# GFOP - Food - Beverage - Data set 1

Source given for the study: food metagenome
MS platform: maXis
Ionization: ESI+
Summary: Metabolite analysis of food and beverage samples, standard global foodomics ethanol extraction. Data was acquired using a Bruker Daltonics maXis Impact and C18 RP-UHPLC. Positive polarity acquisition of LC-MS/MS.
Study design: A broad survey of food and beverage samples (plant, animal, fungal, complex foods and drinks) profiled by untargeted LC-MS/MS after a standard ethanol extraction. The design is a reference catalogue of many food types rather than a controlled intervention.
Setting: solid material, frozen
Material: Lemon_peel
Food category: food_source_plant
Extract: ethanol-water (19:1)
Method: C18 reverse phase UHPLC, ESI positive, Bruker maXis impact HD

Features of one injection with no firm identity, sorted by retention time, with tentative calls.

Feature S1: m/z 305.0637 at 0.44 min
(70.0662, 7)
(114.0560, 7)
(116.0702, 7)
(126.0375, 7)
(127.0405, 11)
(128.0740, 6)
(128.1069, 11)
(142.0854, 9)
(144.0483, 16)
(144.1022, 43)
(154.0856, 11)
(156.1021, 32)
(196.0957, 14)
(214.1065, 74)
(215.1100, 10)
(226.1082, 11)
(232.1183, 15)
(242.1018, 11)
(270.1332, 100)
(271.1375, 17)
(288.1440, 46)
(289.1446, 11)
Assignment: Small ions: 156.1021 C8H14NO2+, 144.1022 C7H14NO2+, 128.1069 C7H14NO+, 116.0702 C5H10NO2+.

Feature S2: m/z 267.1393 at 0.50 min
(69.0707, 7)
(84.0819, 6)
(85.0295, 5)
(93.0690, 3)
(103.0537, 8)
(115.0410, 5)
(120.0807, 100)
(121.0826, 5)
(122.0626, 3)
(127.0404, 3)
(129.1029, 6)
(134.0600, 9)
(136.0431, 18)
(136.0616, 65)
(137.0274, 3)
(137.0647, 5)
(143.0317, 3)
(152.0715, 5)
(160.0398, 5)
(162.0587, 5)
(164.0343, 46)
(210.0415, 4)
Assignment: Small ions: 136.0616 C5H6N5+, 129.1029 C6H13N2O+, 103.0537 C8H7+.

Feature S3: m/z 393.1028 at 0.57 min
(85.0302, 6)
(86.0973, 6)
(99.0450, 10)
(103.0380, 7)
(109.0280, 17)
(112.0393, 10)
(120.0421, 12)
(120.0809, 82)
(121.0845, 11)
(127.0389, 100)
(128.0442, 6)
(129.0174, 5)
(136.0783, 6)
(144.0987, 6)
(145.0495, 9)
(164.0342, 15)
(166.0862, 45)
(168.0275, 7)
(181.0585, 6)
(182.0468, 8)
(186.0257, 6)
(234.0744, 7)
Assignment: Small ions: 127.0389 C6H7O3+, 120.0809 C8H10N+, 112.0393 C5H6NO2+.

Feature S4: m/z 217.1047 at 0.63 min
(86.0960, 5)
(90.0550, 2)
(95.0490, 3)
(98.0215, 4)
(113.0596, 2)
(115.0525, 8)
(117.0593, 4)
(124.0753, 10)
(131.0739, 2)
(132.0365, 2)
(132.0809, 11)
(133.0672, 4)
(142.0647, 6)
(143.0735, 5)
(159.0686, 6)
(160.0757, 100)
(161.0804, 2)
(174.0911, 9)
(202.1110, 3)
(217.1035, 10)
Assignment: Unassigned.

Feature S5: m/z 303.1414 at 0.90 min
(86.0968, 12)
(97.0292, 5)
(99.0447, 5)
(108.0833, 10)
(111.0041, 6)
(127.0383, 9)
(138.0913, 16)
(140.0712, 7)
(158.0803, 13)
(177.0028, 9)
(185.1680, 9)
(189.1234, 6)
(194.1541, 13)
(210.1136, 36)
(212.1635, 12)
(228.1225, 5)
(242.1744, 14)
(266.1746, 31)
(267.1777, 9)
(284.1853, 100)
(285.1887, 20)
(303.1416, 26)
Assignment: Small ions: 138.0913 C8H12NO+, 86.0968 C5H12N+.

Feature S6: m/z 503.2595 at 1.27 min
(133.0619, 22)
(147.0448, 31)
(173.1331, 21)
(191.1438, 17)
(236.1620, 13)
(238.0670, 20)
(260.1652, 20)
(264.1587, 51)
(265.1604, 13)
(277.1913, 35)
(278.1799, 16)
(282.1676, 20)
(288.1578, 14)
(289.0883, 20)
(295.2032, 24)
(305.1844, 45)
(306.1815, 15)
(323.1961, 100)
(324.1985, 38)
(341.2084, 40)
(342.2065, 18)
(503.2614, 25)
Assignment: Mass differences fit C6H12O6 to 323.1961. Small ions: 173.1331 C13H17+.

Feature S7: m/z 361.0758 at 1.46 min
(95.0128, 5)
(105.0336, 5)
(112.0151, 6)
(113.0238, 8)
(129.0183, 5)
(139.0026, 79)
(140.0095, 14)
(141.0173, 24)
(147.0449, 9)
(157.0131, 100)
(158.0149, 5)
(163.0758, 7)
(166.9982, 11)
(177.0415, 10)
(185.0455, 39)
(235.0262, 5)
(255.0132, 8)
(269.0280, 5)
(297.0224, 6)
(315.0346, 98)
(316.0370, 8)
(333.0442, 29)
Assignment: Mass differences fit C2H4 to 333.0442, C2H6O to 315.0346. Small ions: 129.0183 C5H5O4+, 113.0238 C5H5O3+, 95.0128 C5H3O2+. Ranked ion formulas (unconfirmed): C13H12F3N4O5+ 0.27.

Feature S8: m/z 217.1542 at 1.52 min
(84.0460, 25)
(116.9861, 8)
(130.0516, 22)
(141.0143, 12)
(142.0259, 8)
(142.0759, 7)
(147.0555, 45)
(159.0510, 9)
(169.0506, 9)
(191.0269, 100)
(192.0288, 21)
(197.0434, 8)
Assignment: Tentative composition C10H21N2O3+. A better scan would help confirm this. Much of the strong signal is not assigned to this ion.

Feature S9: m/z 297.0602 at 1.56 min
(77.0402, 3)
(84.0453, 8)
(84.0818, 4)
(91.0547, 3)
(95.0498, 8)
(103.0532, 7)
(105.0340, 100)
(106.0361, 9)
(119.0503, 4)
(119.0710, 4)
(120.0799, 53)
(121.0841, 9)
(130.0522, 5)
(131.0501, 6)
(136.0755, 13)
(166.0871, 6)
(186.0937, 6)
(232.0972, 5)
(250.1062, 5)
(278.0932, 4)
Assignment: Small ions: 95.0498 C6H7O+.

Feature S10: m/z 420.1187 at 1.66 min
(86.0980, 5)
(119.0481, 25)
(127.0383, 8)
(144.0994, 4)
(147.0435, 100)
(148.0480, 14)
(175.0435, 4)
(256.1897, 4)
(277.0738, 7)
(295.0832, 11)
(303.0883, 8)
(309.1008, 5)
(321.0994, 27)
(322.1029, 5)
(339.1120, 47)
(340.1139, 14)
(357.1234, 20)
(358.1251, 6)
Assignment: Not annotated.

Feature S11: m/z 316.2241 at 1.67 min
(86.0975, 57)
(105.0331, 47) "C7H5O+"
(116.9866, 5)
(121.0653, 5) "C8H9O+"
(129.1031, 7) "C6H13N2O+"
(133.0652, 8) "C9H9O+"
(149.0601, 100) "C9H9O2+"
(150.0642, 17)
(154.0484, 13)
(161.0598, 11) "C10H9O2+"
(164.1406, 5)
(186.1153, 5)
(203.0541, 6)
(203.1377, 6)
Assignment: Tentative composition C15H30N3O4+. A better scan would help confirm this.

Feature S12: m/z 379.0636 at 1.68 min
(84.0823, 4)
(85.0291, 7) "C4H5O2+"
(87.0049, 3)
(91.0497, 3)
(97.0283, 6) "C5H5O2+"
(105.0197, 3)
(109.0272, 8)
(119.0502, 12) "C8H7O+"
(127.0391, 18) "C6H7O3+"
(136.0772, 5)
(145.0481, 7) "C4H10NaO4+"
(147.0437, 100) "C9H7O2+"
(148.0485, 14)
(149.0500, 3)
(159.0285, 5) "C6H7O5+"
(169.0268, 10) "C9H6NaO2+"
(231.0434, 3)
(233.0268, 71) "C6H10NaO8+"
(234.0348, 4)
(235.0316, 3)
(257.0358, 5)
(379.0652, 7) "precursor"
Assignment: Tentatively Coumaroyl + C6H9O8, O=C(C=Cc1ccc(O)cc1)OC(C(=O)O)C(O)C(O)C(O)C(=O)O (C15H16O10, [M+Na]+).
Possible structures for C15H16O10 [M+Na]+ (probability): Coumaroyl + C6H9O8, O=C(C=Cc1ccc(O)cc1)OC(C(=O)O)C(O)C(O)C(O)C(=O)O (64%) | something else (36%)

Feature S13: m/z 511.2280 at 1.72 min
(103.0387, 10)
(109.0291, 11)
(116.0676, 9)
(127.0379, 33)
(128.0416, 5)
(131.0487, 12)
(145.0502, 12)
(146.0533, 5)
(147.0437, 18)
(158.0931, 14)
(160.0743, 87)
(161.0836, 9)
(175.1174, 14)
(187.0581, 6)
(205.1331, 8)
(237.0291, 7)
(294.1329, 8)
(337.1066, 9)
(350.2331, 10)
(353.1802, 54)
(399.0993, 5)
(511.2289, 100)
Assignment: Small ions: 109.0291 C6H5O2+, 103.0387 C4H7O3+.

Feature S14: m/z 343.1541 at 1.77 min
(110.0692, 12)
(131.0491, 49) "C9H7O+"
(137.0595, 100) "C8H9O2+"
(151.0728, 27)
(160.0529, 12) "C10H8O2+•"
(163.0386, 10) "C9H7O3+"
(163.0750, 25) "C10H11O2+"
(169.0646, 12) "C12H9O+"
(174.0674, 10)
(175.0754, 41) "C11H11O2+"
(181.0611, 10)
(186.0660, 11)
(191.1068, 14) "C12H15O2+"
(201.0923, 61)
(209.0598, 14) "C14H9O2+"
(265.0855, 20) "C17H13O3+"
(268.0756, 12)
(270.0877, 10)
(282.0886, 19) "C17H14O4+•"
(283.0958, 42) "C17H15O4+"
(297.1107, 61)
(298.1119, 12)
Assignment: C20H23O5+; most likely C20H22O5 as [M+H]+. No structure assigned.

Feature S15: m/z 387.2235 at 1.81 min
(112.0750, 4)
(117.0334, 7) "C8H5O+"
(129.1026, 10) "C6H13N2O+"
(130.0876, 10)
(145.0283, 44) "C9H5O2+"
(147.0448, 4) "C9H7O2+"
(147.1145, 5)
(149.0579, 7)
(157.0984, 6)
(169.1328, 11) "C9H17N2O+"
(171.1505, 7)
(175.0422, 4)
(175.1086, 8) "C7H15N2O3+"
(177.0546, 100) "C10H9O3+"
(178.0588, 7)
(185.0916, 4)
(197.1297, 4)
(207.0635, 5)
(212.1378, 4)
(258.1459, 8) "C11H20N3O4+"
(276.1541, 11)
(326.1760, 4)
Assignment: C17H31N4O6+; most likely C17H30N4O6 as [M+H]+. No structure assigned. A better scan would help confirm this.

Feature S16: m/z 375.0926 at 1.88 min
(86.0993, 5)
(97.0306, 4)
(105.0329, 5) "C7H5O+"
(119.0481, 16)
(127.0390, 100) "C6H7O3+"
(128.0433, 6)
(147.0448, 57) "C9H7O2+"
(148.0495, 6)
(149.0619, 5)
(151.0395, 8) "C8H7O3+"
(199.0558, 17)
(213.0747, 5)
(342.2311, 4)
Assignment: C15H19O11+; most likely C15H18O11 as [M+H]+. No structure assigned. Another ion of the same compound would help confirm this.

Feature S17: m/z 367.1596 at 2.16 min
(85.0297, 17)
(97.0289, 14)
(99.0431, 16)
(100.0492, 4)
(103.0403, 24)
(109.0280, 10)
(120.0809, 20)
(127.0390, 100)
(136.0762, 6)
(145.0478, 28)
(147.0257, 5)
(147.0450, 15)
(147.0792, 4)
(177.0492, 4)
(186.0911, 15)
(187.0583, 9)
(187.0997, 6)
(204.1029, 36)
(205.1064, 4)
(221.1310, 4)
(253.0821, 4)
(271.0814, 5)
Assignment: Small ions: 136.0762 C8H10NO+, 127.0390 C6H7O3+, 120.0809 C8H10N+, 97.0289 C5H5O2+.

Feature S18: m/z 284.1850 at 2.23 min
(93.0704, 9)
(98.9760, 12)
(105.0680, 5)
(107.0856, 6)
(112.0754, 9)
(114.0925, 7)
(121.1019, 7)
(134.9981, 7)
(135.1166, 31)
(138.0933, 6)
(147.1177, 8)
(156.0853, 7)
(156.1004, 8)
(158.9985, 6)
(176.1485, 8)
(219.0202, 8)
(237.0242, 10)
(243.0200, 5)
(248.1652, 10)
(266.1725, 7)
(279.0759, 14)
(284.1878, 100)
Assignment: Small ions: 135.1166 C10H15+, 121.1019 C9H13+, 107.0856 C8H11+, 93.0704 C7H9+.

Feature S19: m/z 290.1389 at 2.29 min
(93.0699, 7) "C7H9+"
(97.0654, 4) "C6H9O+"
(107.0860, 16) "C8H11+"
(109.1007, 7) "C8H13+"
(120.0833, 6)
(135.1178, 25) "C10H15+"
(144.0798, 9)
(160.0733, 6)
(172.0757, 38) "C11H10NO+"
(188.0677, 4)
(190.0861, 5) "C11H12NO2+"
(198.0924, 5) "C13H12NO+"
(200.0681, 9)
(202.0870, 76) "C12H12NO2+"
(203.0913, 5)
(216.1024, 11) "C13H14NO2+"
(230.1166, 100)
(231.1153, 11)
(244.1338, 8) "C15H18NO2+"
(254.1172, 8) "C16H16NO2+"
(272.1258, 19)
(290.1398, 10) "precursor"
Assignment: C16H20NO4+; most likely C16H19NO4 as [M+H]+. No structure assigned.

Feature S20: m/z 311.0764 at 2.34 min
(77.0396, 4)
(95.0493, 11) "C6H7O+"
(105.0339, 100) "C7H5O+"
(106.0357, 6)
(110.0711, 5)
(121.0088, 4)
(121.0310, 9)
(137.0575, 4)
(144.1006, 10)
(149.0596, 24) "C9H9O2+"
Assignment: C14H15O8+; most likely C14H14O8 as [M+H]+. No structure assigned.

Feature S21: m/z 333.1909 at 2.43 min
(85.0288, 4) "C4H5O2+"
(86.0973, 7)
(93.0708, 12) "C7H9+"
(95.0862, 4)
(97.0317, 4)
(97.0659, 83) "C6H9O+"
(105.0340, 28) "C7H5O+"
(107.0862, 19) "C8H11+"
(109.1007, 17) "C8H13+"
(119.0863, 3)
(120.0817, 3)
(123.1174, 4) "C9H15+"
(133.0292, 4) "C8H5O2+"
(135.1166, 28) "C10H15+"
(141.1289, 15)
(142.1333, 3)
(149.0601, 100) "C9H9O2+"
(150.0612, 9)
(153.1275, 53) "C10H17O+"
(154.1306, 5)
(157.1318, 3)
(171.1373, 30) "C10H19O2+"
Assignment: C16H29O7+; most likely C16H28O7 as [M+H]+. No structure assigned.

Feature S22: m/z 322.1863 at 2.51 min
(107.0493, 11) "C7H7O+"
(107.0872, 10)
(125.0967, 22) "C8H13O+"
(143.1188, 6)
(145.0519, 5)
(147.0440, 9) "C9H7O2+"
(163.0393, 100) "C9H7O3+"
(164.0423, 6)
Assignment: The ion is C14H28NO7+. A better scan would help confirm this.
